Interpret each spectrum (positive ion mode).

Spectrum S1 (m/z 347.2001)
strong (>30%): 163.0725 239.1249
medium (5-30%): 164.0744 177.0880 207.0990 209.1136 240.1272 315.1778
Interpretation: Tentatively COCNc1nc(N(COC)COC)nc(N(COC)COC)n1 (C13H26N6O5, [M+H]+). Likely class: Triazines. Retention time: 348 s.
Peak assignments: 163.0725 C6H7N6+; 177.0880 C7H9N6+; 209.1136 C7H17N2O5+; 315.1778 C12H23N6O4+ (CH4O lost)
Candidates for C13H26N6O5 [M+H]+, with the chance of each: COCNc1nc(N(COC)COC)nc(N(COC)COC)n1, p=69%; other, p=31%

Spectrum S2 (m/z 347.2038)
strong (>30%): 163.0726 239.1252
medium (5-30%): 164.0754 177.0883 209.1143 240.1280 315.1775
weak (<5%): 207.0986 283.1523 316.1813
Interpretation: Tentatively COCNc1nc(N(COC)COC)nc(N(COC)COC)n1 (C13H26N6O5, [M+H]+). Retention time: 353 s.
Peak assignments: 163.0726 C6H7N6+; 177.0883 C7H9N6+; 209.1143 C7H17N2O5+; 315.1775 C12H23N6O4+ (CH4O lost)
Candidates for C13H26N6O5 [M+H]+, with the chance of each: COCNc1nc(N(COC)COC)nc(N(COC)COC)n1, p=69%; other, p=31%

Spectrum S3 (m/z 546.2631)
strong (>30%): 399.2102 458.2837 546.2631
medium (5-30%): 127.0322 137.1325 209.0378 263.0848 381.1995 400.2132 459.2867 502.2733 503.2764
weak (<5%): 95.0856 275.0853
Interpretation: Precursor loses CO2 to 502.2733. Fragments with one fitting formula: 95.0856 C7H11+. No formula scored well. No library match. Retention time: 369 s.

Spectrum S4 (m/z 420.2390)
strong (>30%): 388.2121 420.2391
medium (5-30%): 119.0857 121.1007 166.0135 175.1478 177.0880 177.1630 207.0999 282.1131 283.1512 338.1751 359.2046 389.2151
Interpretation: C23H34NO6+; most likely C23H33NO6 as [M+H]+. No structure assigned. Retention time: 405 s.
Peak assignments: 119.0857 C9H11+; 121.1007 C9H13+; 166.0135 C7H4NO4+; 175.1478 C13H19+; 207.0999 C12H15O3+; 283.1512 C15H23O5+; 338.1751 C21H24NO3+ (C2H10O3 lost); 388.2121 C22H30NO5+ (CH4O lost); 420.2391 C23H34NO6+ precursor

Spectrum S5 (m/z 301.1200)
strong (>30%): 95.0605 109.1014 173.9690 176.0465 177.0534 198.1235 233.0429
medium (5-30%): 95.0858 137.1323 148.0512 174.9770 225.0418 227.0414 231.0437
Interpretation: Fragments with one fitting formula: 109.1014 C8H13+, 95.0858 C7H11+, 95.0605 C5H7N2+. No formula scored well. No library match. Retention time: 414 s.

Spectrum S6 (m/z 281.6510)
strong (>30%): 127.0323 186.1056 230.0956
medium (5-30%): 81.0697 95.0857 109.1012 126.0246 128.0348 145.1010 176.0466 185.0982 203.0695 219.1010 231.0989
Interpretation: Fragments with one fitting formula: 81.0697 C6H9+. No formula scored well. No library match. Retention time: 422 s.

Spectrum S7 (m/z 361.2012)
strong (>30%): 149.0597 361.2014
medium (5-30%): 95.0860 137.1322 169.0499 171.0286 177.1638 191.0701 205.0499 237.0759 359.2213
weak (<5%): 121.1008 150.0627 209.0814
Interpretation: Best ion formula, uncertain: C21H29O5+. Retention time: 423 s.
Peak assignments: 95.0860 C7H11+; 121.1008 C9H13+; 149.0597 C9H9O2+; 169.0499 C8H9O4+; 171.0286 C7H7O5+; 191.0701 C11H11O3+; 205.0499 C11H9O4+; 209.0814 C11H13O4+; 237.0759 C12H13O5+; 361.2014 C21H29O5+ precursor

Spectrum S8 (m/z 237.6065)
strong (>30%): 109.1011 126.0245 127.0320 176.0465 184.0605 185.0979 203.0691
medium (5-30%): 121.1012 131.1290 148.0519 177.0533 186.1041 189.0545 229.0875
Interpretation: No formula scored well. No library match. Retention time: 426 s.

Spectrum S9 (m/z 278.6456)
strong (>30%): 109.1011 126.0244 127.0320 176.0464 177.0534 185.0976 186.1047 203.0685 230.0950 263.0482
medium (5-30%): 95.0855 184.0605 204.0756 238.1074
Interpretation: No formula scored well. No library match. Retention time: 427 s.

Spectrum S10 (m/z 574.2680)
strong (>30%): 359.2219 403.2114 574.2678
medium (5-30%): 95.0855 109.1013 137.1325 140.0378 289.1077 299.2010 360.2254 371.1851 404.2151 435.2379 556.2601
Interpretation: Precursor loses C8H13NO5 to 371.1851. Fragments with one fitting formula: 109.1013 C8H13+, 95.0855 C7H11+. Candidate ion formulas, none certain: C27H44NO10S+ (96% of fragment height). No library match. Retention time: 431 s.

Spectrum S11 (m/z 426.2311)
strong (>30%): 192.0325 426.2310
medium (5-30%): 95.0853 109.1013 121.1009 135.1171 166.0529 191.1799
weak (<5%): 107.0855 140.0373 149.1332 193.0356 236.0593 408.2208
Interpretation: Best ion formula, uncertain: C22H36NO5S+. Retention time: 431 s.
Peak assignments: 95.0853 C7H11+; 107.0855 C8H11+; 109.1013 C8H13+; 121.1009 C9H13+; 135.1171 C10H15+; 140.0373 C3H10NO3S+; 149.1332 C11H17+; 166.0529 C5H12NO3S+; 191.1799 C14H23+; 192.0325 C6H10NO4S+; 236.0593 C8H14NO5S+; 408.2208 C22H34NO4S+ (H2O lost); 426.2310 C22H36NO5S+ precursor

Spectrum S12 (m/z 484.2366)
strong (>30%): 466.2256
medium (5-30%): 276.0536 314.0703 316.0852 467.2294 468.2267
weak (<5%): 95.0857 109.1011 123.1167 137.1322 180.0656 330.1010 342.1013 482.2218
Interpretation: Best ion formula, uncertain: C24H38NO7S+. Another ion of the same compound would help confirm this. Retention time: 436 s.
Peak assignments: 95.0857 C7H11+; 276.0536 C10H14NO6S+; 314.0703 C13H16NO6S+; 316.0852 C13H18NO6S+; 330.1010 C14H20NO6S+; 342.1013 C15H20NO6S+; 466.2256 C24H36NO6S+ (H2O lost)

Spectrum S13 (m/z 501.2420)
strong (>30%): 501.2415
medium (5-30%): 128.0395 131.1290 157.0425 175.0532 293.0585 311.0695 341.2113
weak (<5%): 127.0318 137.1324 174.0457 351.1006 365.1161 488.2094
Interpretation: Fragments with one fitting formula: 131.1290 C5H15N4+. Candidate ion formulas, none certain: C27H37N2O5S+ (89% of fragment height). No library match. Retention time: 438 s.

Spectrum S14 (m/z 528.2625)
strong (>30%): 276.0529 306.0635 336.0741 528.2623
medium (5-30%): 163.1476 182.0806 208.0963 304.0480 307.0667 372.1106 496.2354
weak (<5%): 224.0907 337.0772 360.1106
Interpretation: Best ion formula, uncertain: C26H42NO8S+. Retention time: 442 s.
Peak assignments: 163.1476 C12H19+; 182.0806 C9H12NO3+; 208.0963 C11H14NO3+; 224.0907 C11H14NO4+; 276.0529 C10H14NO6S+; 304.0480 C11H14NO7S+; 306.0635 C11H16NO7S+; 336.0741 C12H18NO8S+; 360.1106 C15H22NO7S+; 372.1106 C16H22NO7S+; 496.2354 C25H38NO7S+ (CH4O lost); 528.2623 C26H42NO8S+ precursor

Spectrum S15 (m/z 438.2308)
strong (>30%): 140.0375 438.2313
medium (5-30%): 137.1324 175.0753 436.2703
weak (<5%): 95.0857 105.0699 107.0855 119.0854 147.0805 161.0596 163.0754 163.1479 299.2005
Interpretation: C23H36NO5S+; most likely C23H35NO5S as [M+H]+. No structure assigned. Retention time: 456 s.
Peak assignments: 95.0857 C7H11+; 105.0699 C8H9+; 107.0855 C8H11+; 119.0854 C9H11+; 140.0375 C3H10NO3S+; 147.0805 C10H11O+; 161.0596 C10H9O2+; 163.0754 C10H11O2+; 163.1479 C12H19+; 175.0753 C11H11O2+; 299.2005 C20H27O2+; 438.2313 C23H36NO5S+ precursor

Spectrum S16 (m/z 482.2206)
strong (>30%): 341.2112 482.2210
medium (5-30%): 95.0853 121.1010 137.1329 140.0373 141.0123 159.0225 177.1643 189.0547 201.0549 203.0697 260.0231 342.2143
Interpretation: Fragments with one fitting formula: 121.1010 C9H13+, 95.0853 C7H11+. No formula scored well. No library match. Retention time: 460 s.

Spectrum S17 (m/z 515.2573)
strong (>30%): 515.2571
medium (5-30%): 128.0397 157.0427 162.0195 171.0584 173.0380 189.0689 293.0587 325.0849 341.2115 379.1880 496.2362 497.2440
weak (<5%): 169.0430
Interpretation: Precursor loses H2O to 497.2440. Candidate ion formulas, none certain: C28H39N2O5S+ (100% of fragment height). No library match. Retention time: 466 s.

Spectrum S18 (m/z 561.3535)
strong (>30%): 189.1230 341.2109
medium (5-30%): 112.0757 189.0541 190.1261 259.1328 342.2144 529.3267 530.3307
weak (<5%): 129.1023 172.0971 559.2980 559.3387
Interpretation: Precursor loses CH4O to 529.3267. Candidate ion formulas, none certain: C31H49N2O7+ (89% of fragment height). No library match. Retention time: 469 s.

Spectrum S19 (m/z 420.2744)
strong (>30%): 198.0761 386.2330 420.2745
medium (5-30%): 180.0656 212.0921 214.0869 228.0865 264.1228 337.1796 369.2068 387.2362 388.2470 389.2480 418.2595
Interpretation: C24H38NO5+; most likely C24H37NO5 as [M+H]+. No structure assigned. Retention time: 474 s.
Peak assignments: 180.0656 C9H10NO3+; 198.0761 C9H12NO4+; 212.0921 C10H14NO4+; 214.0869 C13H12NO2+; 228.0865 C10H14NO5+; 264.1228 C14H18NO4+; 386.2330 C23H32NO4+ (CH6O lost); 388.2470 C23H34NO4+ (CH4O lost); 420.2745 C24H38NO5+ precursor

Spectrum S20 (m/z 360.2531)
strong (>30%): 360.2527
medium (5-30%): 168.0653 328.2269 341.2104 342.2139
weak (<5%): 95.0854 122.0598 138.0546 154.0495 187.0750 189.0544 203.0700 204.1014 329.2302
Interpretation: C22H34NO3+; most likely C22H33NO3 as [M+H]+. No structure assigned. Retention time: 475 s.
Peak assignments: 95.0854 C7H11+; 122.0598 C7H8NO+; 138.0546 C7H8NO2+; 154.0495 C7H8NO3+; 168.0653 C8H10NO3+; 187.0750 C12H11O2+; 189.0544 C11H9O3+; 203.0700 C12H11O3+; 204.1014 C12H14NO2+; 328.2269 C21H30NO2+ (CH4O lost); 360.2527 C22H34NO3+ precursor

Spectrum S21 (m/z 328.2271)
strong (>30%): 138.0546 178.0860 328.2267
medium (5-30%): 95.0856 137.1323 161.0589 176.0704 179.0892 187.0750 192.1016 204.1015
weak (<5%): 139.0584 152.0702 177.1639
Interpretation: Best ion formula, uncertain: C21H30NO2+. Retention time: 477 s.
Peak assignments: 95.0856 C7H11+; 138.0546 C7H8NO2+; 152.0702 C8H10NO2+; 161.0589 C10H9O2+; 176.0704 C10H10NO2+; 178.0860 C10H12NO2+; 187.0750 C12H11O2+; 192.1016 C11H14NO2+; 204.1015 C12H14NO2+; 328.2267 C21H30NO2+ precursor

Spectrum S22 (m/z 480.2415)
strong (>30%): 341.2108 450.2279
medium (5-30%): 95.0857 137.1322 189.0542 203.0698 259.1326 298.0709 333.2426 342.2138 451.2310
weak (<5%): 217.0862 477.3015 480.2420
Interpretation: Precursor loses CH2O to 450.2279. Fragments with one fitting formula: 95.0857 C7H11+. No formula scored well. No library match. Retention time: 477 s.

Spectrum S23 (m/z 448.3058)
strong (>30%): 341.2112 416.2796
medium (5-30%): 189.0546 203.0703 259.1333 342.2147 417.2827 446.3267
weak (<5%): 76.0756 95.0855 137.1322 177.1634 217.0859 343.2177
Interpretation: Best ion formula, uncertain: C26H42NO5+. Much of the strong signal is not assigned to this ion. Retention time: 479 s.

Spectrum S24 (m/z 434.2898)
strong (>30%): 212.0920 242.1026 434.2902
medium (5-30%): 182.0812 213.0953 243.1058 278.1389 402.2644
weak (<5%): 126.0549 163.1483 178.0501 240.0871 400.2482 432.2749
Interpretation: C25H40NO5+; most likely C25H39NO5 as [M+H]+. No structure assigned. Retention time: 480 s.
Peak assignments: 126.0549 C6H8NO2+; 163.1483 C12H19+; 178.0501 C9H8NO3+; 182.0812 C9H12NO3+; 212.0920 C10H14NO4+; 240.0871 C11H14NO5+; 242.1026 C11H16NO5+; 278.1389 C15H20NO4+; 400.2482 C24H34NO4+ (CH6O lost); 402.2644 C24H36NO4+ (CH4O lost); 434.2902 C25H40NO5+ precursor

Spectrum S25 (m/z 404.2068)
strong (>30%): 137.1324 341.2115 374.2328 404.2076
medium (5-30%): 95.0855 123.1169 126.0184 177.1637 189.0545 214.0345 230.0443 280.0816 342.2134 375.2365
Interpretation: Ion formula C22H30NO6+; adduct and structure open. This scan alone may not settle the call. Retention time: 481 s.
Peak assignments: 95.0855 C7H11+; 123.1169 C9H15+; 189.0545 C11H9O3+; 214.0345 C8H8NO6+; 230.0443 C12H8NO4+; 280.0816 C13H14NO6+; 404.2076 C22H30NO6+ precursor

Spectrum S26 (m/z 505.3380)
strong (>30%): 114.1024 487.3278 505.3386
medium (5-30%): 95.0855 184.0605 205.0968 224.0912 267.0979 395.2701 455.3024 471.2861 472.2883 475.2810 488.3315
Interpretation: C27H45N4O5+; most likely C27H44N4O5 as [M+H]+. No structure assigned. Retention time: 482 s.
Peak assignments: 95.0855 C7H11+; 114.1024 C5H12N3+; 184.0605 C8H10NO4+; 205.0968 C11H13N2O2+; 224.0912 C11H14NO4+; 267.0979 C12H15N2O5+; 395.2701 C25H35N2O2+; 455.3024 C26H39N4O3+ (CH6O2 lost); 487.3278 C27H43N4O4+ (H2O lost); 505.3386 C27H45N4O5+ precursor

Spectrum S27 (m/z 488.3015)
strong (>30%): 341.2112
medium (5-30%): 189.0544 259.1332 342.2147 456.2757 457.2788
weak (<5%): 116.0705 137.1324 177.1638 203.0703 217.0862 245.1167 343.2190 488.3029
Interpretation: C28H42NO6+; most likely C28H41NO6 as [M+H]+. No structure assigned. Retention time: 482 s.
Peak assignments: 189.0544 C11H9O3+; 203.0703 C12H11O3+; 259.1332 C16H19O3+; 341.2112 C22H29O3+; 456.2757 C27H38NO5+ (CH4O lost); 488.3029 C28H42NO6+ precursor

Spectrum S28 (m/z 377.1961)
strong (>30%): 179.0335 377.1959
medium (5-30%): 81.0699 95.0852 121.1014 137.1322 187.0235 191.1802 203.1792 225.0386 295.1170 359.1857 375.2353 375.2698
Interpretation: C21H29O6+; most likely C21H28O6 as [M+H]+. No structure assigned. Retention time: 484 s.
Peak assignments: 81.0699 C6H9+; 95.0852 C7H11+; 121.1014 C9H13+; 179.0335 C9H7O4+; 187.0235 C7H7O6+; 191.1802 C14H23+; 203.1792 C15H23+; 225.0386 C10H9O6+; 295.1170 C15H19O6+ (C6H10 lost); 359.1857 C21H27O5+ (H2O lost); 377.1959 C21H29O6+ precursor

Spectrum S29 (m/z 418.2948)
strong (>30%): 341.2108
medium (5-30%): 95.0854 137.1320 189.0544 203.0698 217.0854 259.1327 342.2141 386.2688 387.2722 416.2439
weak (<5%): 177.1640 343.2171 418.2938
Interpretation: Precursor loses CH4O to 386.2688. Candidate ion formulas, none certain: C25H40NO4+ (77% of fragment height). Under C25H40NO4+: main product ions: 386.2688 C24H36NO3+, 341.2108 C22H29O3+, 259.1327 C16H19O3+, 217.0854 C13H13O3+, 203.0698 C12H11O3+, 189.0544 C11H9O3+, 95.0854 C7H11+. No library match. Retention time: 487 s.

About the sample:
Sample origin: Ircinia (sponge)
Run details: material: frozen sponge tissue; extract: dichloromethane-methanol (1:1); setting: Solomon Islands; method: C18 reversed phase, positive ESI, Bruker ImpactII Qq-TOF
Dataset: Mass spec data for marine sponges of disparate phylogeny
